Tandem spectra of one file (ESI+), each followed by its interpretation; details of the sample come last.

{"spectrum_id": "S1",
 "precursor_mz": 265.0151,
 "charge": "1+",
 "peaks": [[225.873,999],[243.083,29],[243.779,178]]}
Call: Reads as inorganic or metal-containing ion. This scan alone may not settle the call. Eluted at 9.4 min. CE 35.

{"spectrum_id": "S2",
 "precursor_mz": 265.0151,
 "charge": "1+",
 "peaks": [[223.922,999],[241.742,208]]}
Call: Reads as inorganic or metal-containing ion. This scan alone may not settle the call. Eluted at 9.4 min. CE 35.

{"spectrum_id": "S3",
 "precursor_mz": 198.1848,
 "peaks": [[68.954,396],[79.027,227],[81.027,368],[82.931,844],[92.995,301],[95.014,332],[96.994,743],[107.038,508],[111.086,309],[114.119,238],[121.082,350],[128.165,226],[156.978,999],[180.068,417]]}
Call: Ion formula probably C12H24NO+. Much of the strong signal is not assigned to this ion. The spectrum may be mixed. Eluted at 6.2 min. CE 35.

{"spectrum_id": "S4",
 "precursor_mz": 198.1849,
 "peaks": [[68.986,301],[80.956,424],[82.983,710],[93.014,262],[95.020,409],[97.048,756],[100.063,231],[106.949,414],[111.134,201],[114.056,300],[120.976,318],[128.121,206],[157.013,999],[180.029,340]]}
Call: Ion formula probably C12H24NO+. Much of the strong signal is not assigned to this ion. Eluted at 5.3 min. CE 35.

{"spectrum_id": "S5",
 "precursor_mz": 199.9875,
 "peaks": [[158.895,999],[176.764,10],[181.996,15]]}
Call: Reads as inorganic or metal-containing ion. Eluted at 5.9 min. CE 35.

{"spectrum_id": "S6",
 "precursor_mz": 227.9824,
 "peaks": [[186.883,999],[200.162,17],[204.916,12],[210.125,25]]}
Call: Reads as inorganic or metal-containing ion. Eluted at 6.7 min. CE 35.

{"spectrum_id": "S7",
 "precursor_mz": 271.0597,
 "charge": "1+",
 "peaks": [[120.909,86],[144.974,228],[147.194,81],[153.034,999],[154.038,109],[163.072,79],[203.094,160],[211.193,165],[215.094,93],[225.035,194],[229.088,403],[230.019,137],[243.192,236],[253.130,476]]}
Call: Ion formula probably C15H11O5+. Much of the strong signal is not assigned to this ion. Eluted at 5.1 min. CE 35.

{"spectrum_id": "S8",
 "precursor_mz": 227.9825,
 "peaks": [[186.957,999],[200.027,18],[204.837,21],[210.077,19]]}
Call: Reads as inorganic or metal-containing ion. Eluted at 7.5 min. CE 35.

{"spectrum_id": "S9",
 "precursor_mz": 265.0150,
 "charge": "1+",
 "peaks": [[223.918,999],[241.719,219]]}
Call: Reads as inorganic or metal-containing ion. This scan alone may not settle the call. Eluted at 9.3 min. CE 35.

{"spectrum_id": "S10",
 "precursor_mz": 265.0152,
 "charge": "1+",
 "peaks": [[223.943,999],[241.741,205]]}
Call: Reads as inorganic or metal-containing ion. This scan alone may not settle the call. Eluted at 9.5 min. CE 35.

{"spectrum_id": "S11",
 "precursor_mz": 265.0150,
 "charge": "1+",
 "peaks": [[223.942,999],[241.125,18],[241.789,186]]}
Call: Reads as inorganic or metal-containing ion. This scan alone may not settle the call. Eluted at 9.3 min. CE 35.

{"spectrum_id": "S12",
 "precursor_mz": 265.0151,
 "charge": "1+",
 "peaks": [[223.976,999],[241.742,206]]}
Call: Reads as inorganic or metal-containing ion. This scan alone may not settle the call. Eluted at 9.5 min. CE 35.

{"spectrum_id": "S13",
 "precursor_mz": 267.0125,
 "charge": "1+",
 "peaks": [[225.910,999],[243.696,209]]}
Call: Reads as inorganic or metal-containing ion. This scan alone may not settle the call. Eluted at 9.4 min. CE 35.

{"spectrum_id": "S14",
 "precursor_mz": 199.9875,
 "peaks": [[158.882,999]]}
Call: Reads as inorganic or metal-containing ion. This scan alone may not settle the call. The spectrum may be mixed. Eluted at 6.0 min. CE 35.

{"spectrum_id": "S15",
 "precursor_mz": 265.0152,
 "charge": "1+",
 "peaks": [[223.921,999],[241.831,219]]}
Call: Reads as inorganic or metal-containing ion. This scan alone may not settle the call. Eluted at 9.5 min. CE 35.

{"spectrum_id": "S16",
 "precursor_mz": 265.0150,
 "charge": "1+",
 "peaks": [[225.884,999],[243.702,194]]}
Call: Reads as inorganic or metal-containing ion. This scan alone may not settle the call. Eluted at 9.4 min. CE 35.

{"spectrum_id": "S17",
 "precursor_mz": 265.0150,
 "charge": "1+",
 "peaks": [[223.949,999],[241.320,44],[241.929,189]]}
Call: Reads as inorganic or metal-containing ion. Eluted at 9.4 min. CE 35.

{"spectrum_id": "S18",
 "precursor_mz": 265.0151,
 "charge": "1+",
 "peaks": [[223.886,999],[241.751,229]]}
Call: Reads as inorganic or metal-containing ion. This scan alone may not settle the call. Eluted at 9.4 min. CE 35.

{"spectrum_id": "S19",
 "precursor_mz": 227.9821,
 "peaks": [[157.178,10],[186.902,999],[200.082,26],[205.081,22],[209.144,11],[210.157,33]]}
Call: Reads as inorganic or metal-containing ion. This scan alone may not settle the call. Eluted at 5.6 min. CE 35.

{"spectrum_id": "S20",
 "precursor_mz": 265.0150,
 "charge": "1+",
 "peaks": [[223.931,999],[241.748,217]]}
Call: Reads as inorganic or metal-containing ion. This scan alone may not settle the call. Eluted at 9.3 min. CE 35.

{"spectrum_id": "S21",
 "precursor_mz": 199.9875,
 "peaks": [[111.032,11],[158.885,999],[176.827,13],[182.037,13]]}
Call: Reads as inorganic or metal-containing ion. The spectrum may be mixed. Eluted at 7.8 min. CE 35.

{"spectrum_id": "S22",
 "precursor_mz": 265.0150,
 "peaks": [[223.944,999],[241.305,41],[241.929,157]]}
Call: Reads as inorganic or metal-containing ion. This scan alone may not settle the call. Eluted at 9.2 min. CE 35.

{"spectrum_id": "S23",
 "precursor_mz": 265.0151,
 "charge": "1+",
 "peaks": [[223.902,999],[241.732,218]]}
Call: Reads as inorganic or metal-containing ion. This scan alone may not settle the call. Eluted at 9.4 min. CE 35.

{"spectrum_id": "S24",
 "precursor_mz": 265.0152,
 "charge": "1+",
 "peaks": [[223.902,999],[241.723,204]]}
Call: Reads as inorganic or metal-containing ion. This scan alone may not settle the call. Eluted at 9.6 min. CE 35.

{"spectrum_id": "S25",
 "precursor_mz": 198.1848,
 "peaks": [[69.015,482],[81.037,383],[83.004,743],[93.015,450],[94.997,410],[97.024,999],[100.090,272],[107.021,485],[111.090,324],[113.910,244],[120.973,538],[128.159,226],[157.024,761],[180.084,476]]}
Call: Ion formula probably C12H24NO+. Much of the strong signal is not assigned to this ion. The spectrum may be mixed. Eluted at 7.3 min. CE 35.

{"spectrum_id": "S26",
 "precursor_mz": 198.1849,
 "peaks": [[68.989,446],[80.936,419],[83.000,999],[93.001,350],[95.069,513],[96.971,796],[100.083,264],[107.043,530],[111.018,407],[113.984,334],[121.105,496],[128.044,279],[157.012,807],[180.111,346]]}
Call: Ion formula probably C12H24NO+. Much of the strong signal is not assigned to this ion. Eluted at 7.8 min. CE 35.

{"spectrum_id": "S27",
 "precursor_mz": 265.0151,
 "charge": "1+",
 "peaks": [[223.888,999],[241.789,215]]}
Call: Reads as inorganic or metal-containing ion. Eluted at 9.2 min. CE 35.

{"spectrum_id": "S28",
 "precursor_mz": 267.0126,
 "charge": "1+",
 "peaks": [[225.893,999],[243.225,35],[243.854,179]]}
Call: Reads as inorganic or metal-containing ion. This scan alone may not settle the call. Eluted at 9.4 min. CE 35.

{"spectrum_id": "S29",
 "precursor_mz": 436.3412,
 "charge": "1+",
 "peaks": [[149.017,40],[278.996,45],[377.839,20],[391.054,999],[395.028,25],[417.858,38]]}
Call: Ion formula probably C26H46NO4+. Much of the strong signal is not assigned to this ion. Eluted at 7.6 min. CE 35.

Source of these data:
Listed for the study as a whole: Petroselinum crispum, blank sample
Acquired on: LTQ-FT (Thermo Fisher Scientific)
Run details: tissue: shoot; treatment: cultivation shelf grown, 15N labeled; cultivar: Paramount; organism: Petroselinum crispum
Study: LC-MS analysis of parsley
Accession: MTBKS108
